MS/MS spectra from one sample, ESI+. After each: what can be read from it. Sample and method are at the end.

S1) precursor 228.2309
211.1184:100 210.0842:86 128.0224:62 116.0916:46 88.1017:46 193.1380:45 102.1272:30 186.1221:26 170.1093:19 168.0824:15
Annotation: Best ion formula, uncertain: C14H30NO+. Much of the strong signal is not assigned to this ion. Eluted at 1635 s.

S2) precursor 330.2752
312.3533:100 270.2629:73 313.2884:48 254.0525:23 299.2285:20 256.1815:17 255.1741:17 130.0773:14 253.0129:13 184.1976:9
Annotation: The ion is C20H37NNaO+. Another ion of the same compound would help confirm this. Eluted at 1663 s.

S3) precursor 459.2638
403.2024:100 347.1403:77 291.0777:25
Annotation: Best ion formula, uncertain: C27H40O4P+. Confidence 0.54. Eluted at 1606 s.
Peak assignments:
403.2024: C23H32O4P+ loss of C4H8
347.1403: C19H24O4P+
291.0777: C15H16O4P+

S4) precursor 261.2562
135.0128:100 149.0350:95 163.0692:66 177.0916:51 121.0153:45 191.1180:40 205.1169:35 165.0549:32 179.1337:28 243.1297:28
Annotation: The ion is C19H33+. This scan alone may not settle the call. Much of the strong signal is not assigned to this ion. Eluted at 1639 s.

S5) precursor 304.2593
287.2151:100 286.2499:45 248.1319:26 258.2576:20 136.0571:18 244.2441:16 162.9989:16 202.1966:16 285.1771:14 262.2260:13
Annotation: Best ion formula, uncertain: C18H35NNaO+. Another ion of the same compound would help confirm this. Much of the strong signal is not assigned to this ion. Eluted at 1634 s.

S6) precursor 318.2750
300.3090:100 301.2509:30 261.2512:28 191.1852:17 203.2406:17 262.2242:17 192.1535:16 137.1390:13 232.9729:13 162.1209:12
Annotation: The ion is C19H37NNaO+. Another ion of the same compound would help confirm this. Eluted at 1626 s.

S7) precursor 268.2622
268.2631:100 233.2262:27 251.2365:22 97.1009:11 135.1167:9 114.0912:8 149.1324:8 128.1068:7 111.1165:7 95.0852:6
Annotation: A weak lead: FA 17:1 amide, C17H33NO, [M+H]+. Confidence 0.60. Eluted at 1663 s.
Peak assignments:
268.2631: C17H34NO+ precursor
251.2365: C17H31O+ loss of NH3
233.2262: C17H29+ loss of H2O + NH3
135.1167: C10H15+
128.1068: C7H14NO+
114.0912: C6H12NO+
111.1165: C8H15+
97.1009: C7H13+
95.0852: C7H11+

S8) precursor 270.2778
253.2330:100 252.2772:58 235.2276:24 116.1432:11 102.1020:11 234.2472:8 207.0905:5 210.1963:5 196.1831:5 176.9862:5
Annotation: Best ion formula, uncertain: C17H36NO+. This scan alone may not settle the call. Much of the strong signal is not assigned to this ion. Eluted at 1636 s.

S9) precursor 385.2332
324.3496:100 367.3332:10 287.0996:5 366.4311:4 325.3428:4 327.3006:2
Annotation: The ion is C22H34NaO4+. This scan alone may not settle the call. Much of the strong signal is not assigned to this ion. Eluted at 1614 s.

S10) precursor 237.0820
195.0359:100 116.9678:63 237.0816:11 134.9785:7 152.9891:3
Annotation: Likely calcium adduct ion: CaC8H21O3S+. Confidence 0.93. Eluted at 1648 s.

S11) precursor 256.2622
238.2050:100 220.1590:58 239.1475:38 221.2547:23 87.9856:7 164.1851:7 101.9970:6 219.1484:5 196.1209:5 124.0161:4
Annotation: Best ion formula, uncertain: C16H34NO+. Much of the strong signal is not assigned to this ion. Eluted at 1604 s.

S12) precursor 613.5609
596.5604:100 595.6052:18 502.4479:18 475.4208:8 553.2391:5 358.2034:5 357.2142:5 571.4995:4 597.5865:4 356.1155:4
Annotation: Best ion formula, uncertain: C38H74N2NaO2+. Another ion of the same compound would help confirm this. Confidence 0.52. Eluted at 1651 s.
Peak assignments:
475.4208: C28H56N2NaO2+

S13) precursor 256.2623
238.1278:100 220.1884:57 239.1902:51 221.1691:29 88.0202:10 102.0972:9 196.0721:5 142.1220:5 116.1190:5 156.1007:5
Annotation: Best ion formula, uncertain: C16H34NO+. This scan alone may not settle the call. Much of the strong signal is not assigned to this ion. Eluted at 1668 s.

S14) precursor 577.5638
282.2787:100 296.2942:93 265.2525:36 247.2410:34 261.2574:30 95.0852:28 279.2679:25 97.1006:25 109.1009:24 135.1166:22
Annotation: Ranked ion formulas (unconfirmed): C37H73N2O2+, score 0.53. Under C37H73N2O2+: peaks explained: 296.2942 C19H38NO+, 282.2787 C18H36NO+, 279.2679 C19H35O+, 265.2525 C18H33O+, 261.2574 C19H33+, 247.2410 C18H31+, 135.1166 C10H15+, 109.1009 C8H13+, 97.1006 C7H13+, 95.0852 C7H11+. Eluted at 1623 s.

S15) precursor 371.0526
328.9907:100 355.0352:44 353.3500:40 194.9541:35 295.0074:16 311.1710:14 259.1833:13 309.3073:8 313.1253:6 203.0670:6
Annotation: Reads as metal adduct ion. This scan alone may not settle the call. Confidence 0.76. Eluted at 1665 s.

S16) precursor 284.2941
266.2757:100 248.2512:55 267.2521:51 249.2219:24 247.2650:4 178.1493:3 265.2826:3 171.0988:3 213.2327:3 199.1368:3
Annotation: Best ion formula, uncertain: C18H38NO+. This scan alone may not settle the call. Much of the strong signal is not assigned to this ion. Eluted at 1659 s.

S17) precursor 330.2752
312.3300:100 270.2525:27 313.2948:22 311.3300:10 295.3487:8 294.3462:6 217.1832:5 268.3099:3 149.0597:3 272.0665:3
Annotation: The ion is C20H37NNaO+. Another ion of the same compound would help confirm this. Much of the strong signal is not assigned to this ion. Eluted at 1596 s.

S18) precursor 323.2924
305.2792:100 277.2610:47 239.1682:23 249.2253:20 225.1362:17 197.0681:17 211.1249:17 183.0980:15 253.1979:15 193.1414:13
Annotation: Best ion formula, uncertain: C21H39O2+. This scan alone may not settle the call. Much of the strong signal is not assigned to this ion. Eluted at 1671 s.

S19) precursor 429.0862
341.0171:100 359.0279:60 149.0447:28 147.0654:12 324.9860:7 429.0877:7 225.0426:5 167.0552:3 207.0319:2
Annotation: Reads as siloxane background ion. Confidence 0.95. Eluted at 1619 s.

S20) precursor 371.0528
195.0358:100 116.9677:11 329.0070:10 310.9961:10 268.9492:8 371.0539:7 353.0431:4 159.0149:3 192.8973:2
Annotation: Reads as metal adduct ion. Confidence 0.78. Eluted at 1600 s.

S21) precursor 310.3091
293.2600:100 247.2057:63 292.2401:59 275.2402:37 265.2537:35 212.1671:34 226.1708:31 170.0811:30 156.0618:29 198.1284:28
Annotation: Best ion formula, uncertain: C20H40NO+. This scan alone may not settle the call. Much of the strong signal is not assigned to this ion. Eluted at 1644 s.

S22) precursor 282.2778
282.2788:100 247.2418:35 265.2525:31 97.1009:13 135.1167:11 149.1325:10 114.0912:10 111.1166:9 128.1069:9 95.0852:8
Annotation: A weak lead: FA 18:1 amide, C18H35NO, [M+H]+. Confidence 0.61. Eluted at 1617 s.
Peak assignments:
282.2788: C18H36NO+ precursor
265.2525: C18H33O+ loss of NH3
247.2418: C18H31+ loss of H2O + NH3
149.1325: C11H17+
135.1167: C10H15+
128.1069: C7H14NO+
114.0912: C6H12NO+
111.1166: C8H15+
97.1009: C7H13+
95.0852: C7H11+

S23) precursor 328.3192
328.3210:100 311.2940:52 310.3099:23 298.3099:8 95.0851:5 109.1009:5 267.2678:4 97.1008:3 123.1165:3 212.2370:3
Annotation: [M+H]+ of C20H41NO2; a weak lead is NAE 18:0, CCCCCCCCCCCCCCCCCC(=O)NCCO or something close to it. Likely class: Organonitrogen compounds. Confidence 0.70. Eluted at 1674 s.
Possible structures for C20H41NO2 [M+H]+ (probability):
0.70 NAE 18:0, CCCCCCCCCCCCCCCCCC(=O)NCCO
0.30 other
Peak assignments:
328.3210: C20H42NO2+ precursor
311.2940: C20H39O2+ loss of NH3
310.3099: C20H40NO+ loss of H2O
298.3099: C19H40NO+ loss of CH2O
267.2678: C18H35O+ loss of C2H7NO
212.2370: C14H30N+
123.1165: C9H15+
109.1009: C8H13+
97.1008: C7H13+
95.0851: C7H11+

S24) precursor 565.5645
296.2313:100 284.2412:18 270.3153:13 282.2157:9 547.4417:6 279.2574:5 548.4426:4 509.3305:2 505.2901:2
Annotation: Best ion formula, uncertain: C36H73N2O2+. This scan alone may not settle the call. Much of the strong signal is not assigned to this ion. Eluted at 1670 s.

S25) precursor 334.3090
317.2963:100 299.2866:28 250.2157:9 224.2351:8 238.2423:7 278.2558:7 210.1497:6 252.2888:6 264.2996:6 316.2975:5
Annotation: Best ion formula, uncertain: C22H40NO+. Much of the strong signal is not assigned to this ion. Eluted at 1673 s.

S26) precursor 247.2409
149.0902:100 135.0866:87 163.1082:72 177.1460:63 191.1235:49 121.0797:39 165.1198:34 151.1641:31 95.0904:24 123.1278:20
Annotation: The ion is C18H31+. This scan alone may not settle the call. Much of the strong signal is not assigned to this ion. Eluted at 1662 s.

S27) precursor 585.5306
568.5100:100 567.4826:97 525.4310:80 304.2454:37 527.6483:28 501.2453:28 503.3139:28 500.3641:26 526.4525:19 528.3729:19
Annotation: The ion is C36H70N2NaO2+. Another ion of the same compound would help confirm this. Much of the strong signal is not assigned to this ion. Eluted at 1616 s.

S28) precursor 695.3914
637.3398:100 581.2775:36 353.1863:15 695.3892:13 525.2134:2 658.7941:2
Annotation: Ranked ion formulas (unconfirmed): C32H59N2O14+, score 0.08. Eluted at 1607 s.

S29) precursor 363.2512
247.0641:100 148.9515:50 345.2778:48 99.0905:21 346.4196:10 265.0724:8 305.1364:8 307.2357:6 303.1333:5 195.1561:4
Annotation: The ion is C22H35O4+. This scan alone may not settle the call. Much of the strong signal is not assigned to this ion. Eluted at 1655 s.

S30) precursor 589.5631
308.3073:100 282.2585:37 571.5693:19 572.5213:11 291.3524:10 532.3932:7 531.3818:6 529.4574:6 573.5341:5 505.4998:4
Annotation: [M+H]+ of C38H72N2O2; a weak lead is Ethylene dioleamide, CCCCCCCCC=CCCCCCCCC(=O)NCCNC(=O)CCCCCCCC=CCCCCCCCC or something close to it. This scan alone may not settle the call. Confidence 0.69. Eluted at 1631 s.
Possible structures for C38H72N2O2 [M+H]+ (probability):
0.14 Ethylene dioleamide, CCCCCCCCC=CCCCCCCCC(=O)NCCNC(=O)CCCCCCCC=CCCCCCCCC
0.86 other
Peak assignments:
573.5341: C37H69N2O2+ loss of CH4

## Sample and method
Source: Homo sapiens
Instrument: LTQ Orbitrap Velos
Preparation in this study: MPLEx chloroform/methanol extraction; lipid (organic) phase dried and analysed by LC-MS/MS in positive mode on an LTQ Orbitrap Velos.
Sample: time: 7 hours; method: lipidomics, positive mode; treatment: MERS-CoV delta35 mutant infection; material: Calu-3 2B4 cells
Study: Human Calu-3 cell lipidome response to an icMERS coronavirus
